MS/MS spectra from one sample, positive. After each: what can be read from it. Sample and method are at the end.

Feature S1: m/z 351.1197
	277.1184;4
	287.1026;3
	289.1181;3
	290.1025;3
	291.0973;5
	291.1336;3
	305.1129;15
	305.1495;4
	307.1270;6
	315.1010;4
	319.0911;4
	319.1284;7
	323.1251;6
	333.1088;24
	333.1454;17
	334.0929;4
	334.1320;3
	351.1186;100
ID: Losses from the precursor: H2O to 333.1088, CO to 323.1251, CH2O2 to 305.1129, C2H4O2 to 291.0973. Observed at 95 s.

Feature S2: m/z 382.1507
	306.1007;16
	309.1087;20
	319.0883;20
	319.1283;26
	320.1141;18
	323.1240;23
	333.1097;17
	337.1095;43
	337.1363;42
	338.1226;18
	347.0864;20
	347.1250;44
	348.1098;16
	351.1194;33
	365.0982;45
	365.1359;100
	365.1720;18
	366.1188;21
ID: Reads as metal adduct ion. Confidence 0.73. Observed at 94 s.

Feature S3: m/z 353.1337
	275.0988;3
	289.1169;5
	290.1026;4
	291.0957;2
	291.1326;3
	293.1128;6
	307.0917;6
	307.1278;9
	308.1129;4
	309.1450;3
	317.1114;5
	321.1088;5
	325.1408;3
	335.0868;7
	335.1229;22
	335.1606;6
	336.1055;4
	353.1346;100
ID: Best ion formula, uncertain: C16H21N2O7+. The call may need more than this one scan. Confidence 0.58. Observed at 85 s.
Annotated peaks: 275.0988 C11H17NO7+•; 289.1169 C15H17N2O4+ loss of CH2O2 + H2O; 291.0957 C14H15N2O5+ loss of C2H6O2; 291.1326 C15H19N2O4+ loss of CH2O3; 293.1128 C14H17N2O5+ loss of C2H4O2; 307.0917 C14H15N2O6+ loss of C2H6O; 307.1278 C15H19N2O5+ loss of CH2O2; 317.1114 C16H17N2O5+ loss of 2 H2O; 335.1229 C16H19N2O6+ loss of H2O; 336.1055 C16H18NO7+ loss of NH3; 353.1346 C16H21N2O7+ (precursor)

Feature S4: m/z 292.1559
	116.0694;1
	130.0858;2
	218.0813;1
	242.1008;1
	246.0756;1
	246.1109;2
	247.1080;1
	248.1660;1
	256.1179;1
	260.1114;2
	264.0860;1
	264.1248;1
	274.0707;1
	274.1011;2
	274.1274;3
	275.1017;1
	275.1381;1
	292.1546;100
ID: Losses from the precursor: C2H4 to 264.1248, CO2 to 248.1660. Low-mass fragments fit 130.0858 C6H12NO2+. Observed at 78 s.

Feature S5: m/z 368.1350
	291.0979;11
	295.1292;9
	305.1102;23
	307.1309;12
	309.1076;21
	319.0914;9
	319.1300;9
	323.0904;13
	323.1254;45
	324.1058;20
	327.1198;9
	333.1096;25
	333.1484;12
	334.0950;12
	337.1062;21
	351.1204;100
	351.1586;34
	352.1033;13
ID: Reads as metal adduct ion. Confidence 0.70. Observed at 92 s.

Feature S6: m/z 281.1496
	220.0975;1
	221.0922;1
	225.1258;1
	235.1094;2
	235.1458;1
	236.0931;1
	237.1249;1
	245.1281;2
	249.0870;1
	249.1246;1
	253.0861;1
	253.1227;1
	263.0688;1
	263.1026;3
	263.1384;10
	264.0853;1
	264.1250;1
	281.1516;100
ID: Losses from the precursor: H2O to 263.1384, 2 H2O to 245.1281. Observed at 94 s.

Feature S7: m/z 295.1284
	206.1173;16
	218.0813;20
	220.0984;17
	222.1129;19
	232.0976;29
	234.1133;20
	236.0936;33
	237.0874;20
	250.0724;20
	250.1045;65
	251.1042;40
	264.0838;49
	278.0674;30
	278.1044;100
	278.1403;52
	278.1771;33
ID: Best ion formula, uncertain: C14H19N2O5+. Observed at 89 s.

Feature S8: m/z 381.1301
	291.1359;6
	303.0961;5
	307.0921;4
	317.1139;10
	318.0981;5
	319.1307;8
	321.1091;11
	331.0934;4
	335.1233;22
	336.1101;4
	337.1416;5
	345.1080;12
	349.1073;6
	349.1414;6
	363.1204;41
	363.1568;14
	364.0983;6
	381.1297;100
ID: Reads as metal adduct ion. Confidence 0.64. Observed at 92 s.

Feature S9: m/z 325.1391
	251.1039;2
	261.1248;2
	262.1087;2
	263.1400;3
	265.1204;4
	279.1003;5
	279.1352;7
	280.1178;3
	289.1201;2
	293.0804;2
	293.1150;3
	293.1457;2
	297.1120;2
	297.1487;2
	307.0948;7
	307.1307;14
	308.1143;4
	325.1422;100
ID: Losses from the precursor: CH3NO to 280.1178. Observed at 83 s.

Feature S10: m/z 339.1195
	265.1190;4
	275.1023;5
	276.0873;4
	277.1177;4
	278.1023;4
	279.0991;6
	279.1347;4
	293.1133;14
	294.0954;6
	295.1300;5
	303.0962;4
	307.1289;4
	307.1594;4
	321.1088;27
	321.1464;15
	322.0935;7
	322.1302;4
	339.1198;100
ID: Losses from the precursor: H2O to 321.1088, CO2 to 295.1300, CH2O2 to 293.1133, CH2O2 + H2O to 275.1023. Observed at 83 s.

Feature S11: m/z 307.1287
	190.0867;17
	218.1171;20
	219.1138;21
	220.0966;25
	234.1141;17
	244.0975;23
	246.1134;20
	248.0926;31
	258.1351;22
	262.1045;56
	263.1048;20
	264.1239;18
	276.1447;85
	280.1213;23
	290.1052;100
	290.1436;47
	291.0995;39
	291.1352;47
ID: Best ion formula, uncertain: C15H19N2O5+. A better scan would help confirm this. Observed at 89 s.

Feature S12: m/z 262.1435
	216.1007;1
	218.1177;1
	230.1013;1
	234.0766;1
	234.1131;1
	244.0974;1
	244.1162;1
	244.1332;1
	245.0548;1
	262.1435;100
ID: The ion is C15H20NO3+. A better scan would help confirm this. Observed at 95 s.

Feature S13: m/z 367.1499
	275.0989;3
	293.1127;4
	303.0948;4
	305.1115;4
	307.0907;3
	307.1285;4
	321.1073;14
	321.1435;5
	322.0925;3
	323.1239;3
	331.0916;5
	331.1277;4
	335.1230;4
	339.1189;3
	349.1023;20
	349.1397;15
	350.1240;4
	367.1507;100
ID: Losses from the precursor: H2O to 349.1397, CH2O2 to 321.1435, C2H6O to 321.1073, C2H4O2 to 307.1285. Observed at 81 s.

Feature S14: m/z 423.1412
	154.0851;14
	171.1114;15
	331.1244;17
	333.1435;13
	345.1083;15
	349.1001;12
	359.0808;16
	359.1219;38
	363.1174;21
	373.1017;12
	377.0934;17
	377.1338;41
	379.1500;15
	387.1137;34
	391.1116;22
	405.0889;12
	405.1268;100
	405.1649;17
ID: Best ion formula, uncertain: C22H24NaO7+. A better scan would help confirm this. Observed at 98 s.

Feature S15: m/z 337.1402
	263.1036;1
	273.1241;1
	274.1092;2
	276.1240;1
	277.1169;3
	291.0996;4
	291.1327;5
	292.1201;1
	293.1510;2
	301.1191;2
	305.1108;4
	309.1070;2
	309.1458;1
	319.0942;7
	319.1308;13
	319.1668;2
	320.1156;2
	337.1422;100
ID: Losses from the precursor: CO to 309.1458, 2 H2O to 301.1191, CO2 to 293.1510, CH2O2 + H2O to 273.1241. Observed at 92 s.

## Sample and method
Source given for the study: environmental samples
Mass spectrometer: Q Exactive
Run details: material: deep seawater dissolved organic matter; setting: Eastern Tropical North Pacific, deep water (>500 m)
Project: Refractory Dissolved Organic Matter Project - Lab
Tags: dissolved organic matter
